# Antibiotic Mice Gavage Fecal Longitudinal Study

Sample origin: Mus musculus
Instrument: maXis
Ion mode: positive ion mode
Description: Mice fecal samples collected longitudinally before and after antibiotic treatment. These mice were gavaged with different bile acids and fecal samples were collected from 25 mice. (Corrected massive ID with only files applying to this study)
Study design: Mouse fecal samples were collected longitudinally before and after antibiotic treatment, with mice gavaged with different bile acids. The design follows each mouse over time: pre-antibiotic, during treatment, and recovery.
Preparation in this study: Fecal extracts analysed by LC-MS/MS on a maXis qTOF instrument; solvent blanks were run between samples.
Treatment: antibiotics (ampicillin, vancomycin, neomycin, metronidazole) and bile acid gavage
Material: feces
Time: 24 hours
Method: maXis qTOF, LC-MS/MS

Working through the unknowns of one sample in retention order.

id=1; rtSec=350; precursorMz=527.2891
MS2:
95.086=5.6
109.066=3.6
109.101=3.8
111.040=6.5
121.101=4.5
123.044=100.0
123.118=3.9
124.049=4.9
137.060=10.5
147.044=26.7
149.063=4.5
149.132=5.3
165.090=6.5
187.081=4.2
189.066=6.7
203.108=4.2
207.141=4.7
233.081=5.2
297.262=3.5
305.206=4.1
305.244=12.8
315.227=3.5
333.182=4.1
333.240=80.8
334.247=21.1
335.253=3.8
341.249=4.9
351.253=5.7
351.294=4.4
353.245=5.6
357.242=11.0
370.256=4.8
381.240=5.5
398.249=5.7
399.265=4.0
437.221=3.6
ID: By mass alone: 149.132 C11H17+, 95.086 C7H11+.

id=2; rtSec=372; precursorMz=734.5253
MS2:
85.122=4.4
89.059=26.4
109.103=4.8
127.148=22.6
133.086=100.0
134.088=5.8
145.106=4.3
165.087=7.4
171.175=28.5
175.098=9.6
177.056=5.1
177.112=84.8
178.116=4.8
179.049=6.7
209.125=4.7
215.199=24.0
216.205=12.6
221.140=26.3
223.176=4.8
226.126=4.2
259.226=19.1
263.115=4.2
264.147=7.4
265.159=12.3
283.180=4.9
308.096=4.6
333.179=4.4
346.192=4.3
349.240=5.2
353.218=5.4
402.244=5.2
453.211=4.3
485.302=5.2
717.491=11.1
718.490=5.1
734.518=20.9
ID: Tentative composition C35H76NO14+.
Peak assignments: 89.059 C4H9O2+; 127.148 C9H19+; 133.086 C6H13O3+; 171.175 C11H23O+; 177.112 C8H17O4+; 179.049 C13H7O+; 221.140 C13H19NO2+•; 259.226 C15H31O3+; 265.159 C19H21O+; 308.096 C11H18NO9+; 353.218 C16H33O8+; 718.490 C34H72NO14+; 734.518 C35H76NO14+ precursor

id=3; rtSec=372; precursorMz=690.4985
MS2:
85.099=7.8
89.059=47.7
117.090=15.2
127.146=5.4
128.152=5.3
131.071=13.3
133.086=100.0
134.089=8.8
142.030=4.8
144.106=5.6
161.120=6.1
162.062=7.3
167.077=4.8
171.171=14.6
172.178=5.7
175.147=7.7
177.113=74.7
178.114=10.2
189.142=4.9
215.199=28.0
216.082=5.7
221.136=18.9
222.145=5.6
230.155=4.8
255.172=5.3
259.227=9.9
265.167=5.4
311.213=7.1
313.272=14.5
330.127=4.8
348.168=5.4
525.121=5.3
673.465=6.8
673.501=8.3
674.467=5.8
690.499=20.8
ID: Ion C33H72NO13+, likely [M+NH4]+ of C33H68O13; structure open. Class: Organooxygen compounds.
Chance of each structure for C33H68O13 [M+NH4]+: 22% CCCCCCCCCOCCOCCOCCOCCOCCOCCOCCOCCOCCOCCOCCOCCO; 78% none of these
Peak assignments: 89.059 C4H9O2+; 133.086 C6H13O3+; 177.113 C8H17O4+; 215.199 C13H27O2+; 216.082 C16H10N+; 230.155 C15H20NO+; 259.227 C15H31O3+; 313.272 C19H37O3+; 674.467 C32H68NO13+; 690.499 C33H72NO13+ precursor

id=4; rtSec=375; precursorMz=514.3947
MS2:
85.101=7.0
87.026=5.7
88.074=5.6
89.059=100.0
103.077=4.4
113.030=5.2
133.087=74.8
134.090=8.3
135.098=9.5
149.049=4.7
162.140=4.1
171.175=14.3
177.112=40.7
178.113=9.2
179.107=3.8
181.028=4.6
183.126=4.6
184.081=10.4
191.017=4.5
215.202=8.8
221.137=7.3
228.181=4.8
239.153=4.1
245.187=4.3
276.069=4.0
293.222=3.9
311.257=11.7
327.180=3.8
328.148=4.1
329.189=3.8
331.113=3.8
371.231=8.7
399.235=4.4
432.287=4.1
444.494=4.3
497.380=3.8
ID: Tentative composition C25H56NO9+.
Chance of each structure for C25H52O9 [M+NH4]+: 14% CCCCCCCCCOCCOCCOCCOCCOCCOCCOCCOCCO; 86% none of these
Peak assignments: 85.101 C6H13+; 89.059 C4H9O2+; 133.087 C6H13O3+; 177.112 C8H17O4+; 184.081 C5H14NO6+; 221.137 C10H21O5+

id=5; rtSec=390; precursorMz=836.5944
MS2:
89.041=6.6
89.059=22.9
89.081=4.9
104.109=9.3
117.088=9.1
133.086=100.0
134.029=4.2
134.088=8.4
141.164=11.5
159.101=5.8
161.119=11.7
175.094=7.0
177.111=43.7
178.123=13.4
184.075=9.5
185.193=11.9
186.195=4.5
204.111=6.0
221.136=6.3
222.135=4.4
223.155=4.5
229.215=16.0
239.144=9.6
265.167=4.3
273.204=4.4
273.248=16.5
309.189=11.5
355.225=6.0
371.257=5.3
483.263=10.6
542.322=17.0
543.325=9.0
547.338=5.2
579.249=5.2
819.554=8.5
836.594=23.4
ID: Ion C40H86NO16+, likely [M+NH4]+ of C40H82O16; structure open. Class: Organooxygen compounds.
Chance of each structure for C40H82O16 [M+NH4]+: 39% CCCCCCCCCCOCCOCCOCCOCCOCCOCCOCCOCCOCCOCCOCCOCCOCCOCCOCCO; 61% none of these
Peak assignments: 89.059 C4H9O2+; 133.086 C6H13O3+; 141.164 C10H21+; 159.101 C8H15O3+; 161.119 C11H15N+•; 177.111 C8H17O4+; 178.123 C11H16NO+; 184.075 C12H10NO+; 223.155 C10H23O5+; 229.215 C14H29O2+; 309.189 C14H29O7+; 355.225 C23H31O3+; 371.257 C24H35O3+; 836.594 C40H86NO16+ precursor

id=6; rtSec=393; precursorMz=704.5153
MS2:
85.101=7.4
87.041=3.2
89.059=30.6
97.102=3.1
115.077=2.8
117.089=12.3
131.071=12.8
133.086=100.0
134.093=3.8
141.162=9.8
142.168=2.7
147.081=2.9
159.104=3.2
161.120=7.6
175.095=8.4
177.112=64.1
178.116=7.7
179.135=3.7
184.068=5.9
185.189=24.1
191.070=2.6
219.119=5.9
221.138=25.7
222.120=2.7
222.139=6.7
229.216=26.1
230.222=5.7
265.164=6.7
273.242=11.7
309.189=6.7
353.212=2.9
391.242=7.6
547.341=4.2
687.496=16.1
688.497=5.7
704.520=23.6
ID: [M+NH4]+ of C34H70O13; a weak lead is CCCCCCCCCCOCCOCCOCCOCCOCCOCCOCCOCCOCCOCCOCCOCCO or something close to it. Class: Organooxygen compounds.
Chance of each structure for C34H70O13 [M+NH4]+: 52% CCCCCCCCCCOCCOCCOCCOCCOCCOCCOCCOCCOCCOCCOCCOCCO; 48% none of these
Peak assignments: 85.101 C6H13+; 89.059 C4H9O2+; 133.086 C6H13O3+; 177.112 C8H17O4+; 185.189 C12H25O+; 221.138 C10H21O5+; 229.216 C14H29O2+; 265.164 C12H25O6+; 273.242 C16H33O3+; 309.189 C14H29O7+; 704.520 C34H74NO13+ precursor

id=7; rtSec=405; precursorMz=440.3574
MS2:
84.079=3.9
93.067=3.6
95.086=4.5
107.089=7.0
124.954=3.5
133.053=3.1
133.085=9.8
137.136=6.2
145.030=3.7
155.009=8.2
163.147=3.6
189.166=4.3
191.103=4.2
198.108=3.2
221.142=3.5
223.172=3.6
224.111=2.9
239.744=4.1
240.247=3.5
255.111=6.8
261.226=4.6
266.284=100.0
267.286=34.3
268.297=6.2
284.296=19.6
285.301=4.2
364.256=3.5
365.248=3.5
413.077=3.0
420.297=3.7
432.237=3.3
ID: Tentative composition C22H50NO7+. A better scan would help confirm this.

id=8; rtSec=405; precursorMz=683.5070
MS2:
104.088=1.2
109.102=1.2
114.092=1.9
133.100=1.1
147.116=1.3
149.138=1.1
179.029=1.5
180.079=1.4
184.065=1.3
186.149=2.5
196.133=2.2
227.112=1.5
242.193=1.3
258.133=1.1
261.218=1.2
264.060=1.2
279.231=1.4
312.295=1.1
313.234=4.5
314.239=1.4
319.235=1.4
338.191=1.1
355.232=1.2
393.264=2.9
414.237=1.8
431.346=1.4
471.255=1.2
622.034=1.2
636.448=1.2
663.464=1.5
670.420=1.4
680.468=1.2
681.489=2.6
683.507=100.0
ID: By mass alone: 147.116 C11H15+, 114.092 C6H12NO+, 109.102 C8H13+.

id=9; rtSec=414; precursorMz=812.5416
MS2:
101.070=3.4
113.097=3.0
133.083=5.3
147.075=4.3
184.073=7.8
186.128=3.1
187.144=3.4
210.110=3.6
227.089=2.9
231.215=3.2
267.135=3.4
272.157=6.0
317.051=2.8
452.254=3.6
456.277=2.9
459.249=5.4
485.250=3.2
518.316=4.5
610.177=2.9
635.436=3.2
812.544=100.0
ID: Tentative composition C44H79NO10P+.
Peak assignments: 184.073 C5H15NO4P+; 186.128 C13H16N+; 267.135 C11H24O5P+; 452.254 C24H39NO5P+; 459.249 C23H40O7P+; 485.250 C21H42O10P+; 518.316 C30H47O5P+•; 812.544 C44H79NO10P+ precursor

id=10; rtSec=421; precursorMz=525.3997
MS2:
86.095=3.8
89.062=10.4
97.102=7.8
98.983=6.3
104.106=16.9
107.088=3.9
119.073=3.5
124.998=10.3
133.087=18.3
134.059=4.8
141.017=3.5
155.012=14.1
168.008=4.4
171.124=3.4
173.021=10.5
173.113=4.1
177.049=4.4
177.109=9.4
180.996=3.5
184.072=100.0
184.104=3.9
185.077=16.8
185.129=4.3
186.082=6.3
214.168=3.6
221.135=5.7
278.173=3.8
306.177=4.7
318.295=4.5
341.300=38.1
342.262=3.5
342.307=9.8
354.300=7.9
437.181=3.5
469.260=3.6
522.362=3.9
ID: By mass alone: 133.087 C6H13O3+, 104.106 C5H14NO+, 97.102 C7H13+.

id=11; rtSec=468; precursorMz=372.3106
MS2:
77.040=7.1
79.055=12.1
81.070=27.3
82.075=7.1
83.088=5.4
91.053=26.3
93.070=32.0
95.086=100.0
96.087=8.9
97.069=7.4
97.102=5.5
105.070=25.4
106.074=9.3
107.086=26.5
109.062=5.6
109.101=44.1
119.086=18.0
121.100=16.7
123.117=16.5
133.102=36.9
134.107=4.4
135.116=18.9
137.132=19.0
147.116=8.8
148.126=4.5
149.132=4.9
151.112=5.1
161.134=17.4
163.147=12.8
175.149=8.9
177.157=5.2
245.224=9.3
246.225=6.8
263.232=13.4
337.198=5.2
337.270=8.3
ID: Probably MG 18:2, C21H38O4, as [M+NH4]+.
Peak assignments: 81.070 C6H9+; 93.070 C7H9+; 95.086 C7H11+; 97.102 C7H13+; 105.070 C8H9+; 107.086 C8H11+; 109.101 C8H13+; 119.086 C9H11+; 121.100 C9H13+; 123.117 C9H15+; 135.116 C10H15+; 137.132 C10H17+; 147.116 C11H15+; 149.132 C11H17+; 151.112 C10H15O+

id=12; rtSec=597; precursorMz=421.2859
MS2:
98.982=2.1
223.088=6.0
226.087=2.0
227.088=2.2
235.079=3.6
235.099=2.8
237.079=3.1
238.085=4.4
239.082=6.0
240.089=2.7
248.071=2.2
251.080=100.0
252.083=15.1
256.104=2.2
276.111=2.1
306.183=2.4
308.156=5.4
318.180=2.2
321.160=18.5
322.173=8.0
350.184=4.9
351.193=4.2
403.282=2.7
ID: Tentative composition C27H37N2O2+.
Peak assignments: 238.085 C15H12NO2+; 239.082 C14H11N2O2+; 251.080 C15H11N2O2+; 321.160 C20H21N2O2+

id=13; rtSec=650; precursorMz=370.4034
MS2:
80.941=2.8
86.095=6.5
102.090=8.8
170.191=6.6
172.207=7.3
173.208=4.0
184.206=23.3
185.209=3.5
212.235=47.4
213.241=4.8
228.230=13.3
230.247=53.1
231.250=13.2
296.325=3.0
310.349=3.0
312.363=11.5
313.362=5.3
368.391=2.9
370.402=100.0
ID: By mass alone: 170.191 C11H24N+, 86.095 C5H12N+.

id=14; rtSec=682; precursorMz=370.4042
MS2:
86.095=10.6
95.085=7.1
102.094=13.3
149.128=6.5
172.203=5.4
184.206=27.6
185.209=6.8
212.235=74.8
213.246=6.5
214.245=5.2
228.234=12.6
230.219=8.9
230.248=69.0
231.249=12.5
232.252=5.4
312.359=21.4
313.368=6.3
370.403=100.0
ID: By mass alone: 149.128 C6H17N2O2+, 95.085 C7H11+, 86.095 C5H12N+.
